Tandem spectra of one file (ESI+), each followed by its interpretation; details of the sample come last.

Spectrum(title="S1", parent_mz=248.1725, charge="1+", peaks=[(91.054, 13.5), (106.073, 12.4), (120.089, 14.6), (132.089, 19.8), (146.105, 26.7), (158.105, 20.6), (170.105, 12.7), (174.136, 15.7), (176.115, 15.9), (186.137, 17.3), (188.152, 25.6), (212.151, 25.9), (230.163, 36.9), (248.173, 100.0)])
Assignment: The ion is C16H23O2+. The selected precursor is its M+1 isotope peak. Elutes at 207 s.

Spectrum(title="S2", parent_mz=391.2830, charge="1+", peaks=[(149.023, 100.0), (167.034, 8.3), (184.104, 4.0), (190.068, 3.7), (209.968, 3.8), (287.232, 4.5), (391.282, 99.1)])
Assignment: Best ion formula, uncertain: C22H40NaO4+. Another ion of the same compound would help confirm this. Elutes at 279 s.

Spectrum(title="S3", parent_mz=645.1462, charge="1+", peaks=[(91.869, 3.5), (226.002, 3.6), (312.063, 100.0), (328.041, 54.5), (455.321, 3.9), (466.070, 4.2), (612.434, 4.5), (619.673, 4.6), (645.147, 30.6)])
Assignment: Formula candidates: C31H25N4O12+ (66% of fragment height). Elutes at 288 s.

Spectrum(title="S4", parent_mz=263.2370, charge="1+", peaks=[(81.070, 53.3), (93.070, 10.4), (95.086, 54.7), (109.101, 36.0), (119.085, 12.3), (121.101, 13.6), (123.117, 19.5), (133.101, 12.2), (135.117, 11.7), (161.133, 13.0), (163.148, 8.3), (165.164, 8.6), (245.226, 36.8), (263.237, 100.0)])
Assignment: The ion is C18H31O+. Class: Fatty Acyls. Confidence 1.00. Elutes at 310 s.
Peaks: m/z 263.237 precursor; m/z 245.226 C18H29+ loss of H2O; m/z 165.164 C12H21+ loss of C6H10O; m/z 163.148 C12H19+; m/z 161.133 C12H17+; m/z 135.117 C10H15+; m/z 133.101 C10H13+; m/z 123.117 C9H15+; m/z 119.085 C9H11+; m/z 109.101 C8H13+; m/z 95.086 C7H11+; m/z 93.070 C7H9+; m/z 81.070 C6H9+

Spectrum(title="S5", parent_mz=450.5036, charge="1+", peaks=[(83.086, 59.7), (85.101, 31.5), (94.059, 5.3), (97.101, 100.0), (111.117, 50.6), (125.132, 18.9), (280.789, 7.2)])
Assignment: Best ion formula, uncertain: C31H64N+. Confidence 0.86. Elutes at 556 s.
Peaks: m/z 125.132 C9H17+; m/z 111.117 C8H15+; m/z 97.101 C7H13+; m/z 85.101 C6H13+; m/z 83.086 C6H11+

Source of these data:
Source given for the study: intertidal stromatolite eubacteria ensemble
Mass spectrometer: Q Exactive
Study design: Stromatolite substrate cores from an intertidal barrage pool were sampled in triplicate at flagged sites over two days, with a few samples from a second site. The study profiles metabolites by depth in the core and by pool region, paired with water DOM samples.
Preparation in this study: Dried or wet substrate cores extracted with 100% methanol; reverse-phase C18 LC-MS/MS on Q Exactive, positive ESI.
Sample metadata: setting: Lower of pool; method: C18 reverse phase, positive ESI, Q Exactive; time: day 2; extract: methanol (100%); core depth: middle; material: stromatolite substrate core
Dataset: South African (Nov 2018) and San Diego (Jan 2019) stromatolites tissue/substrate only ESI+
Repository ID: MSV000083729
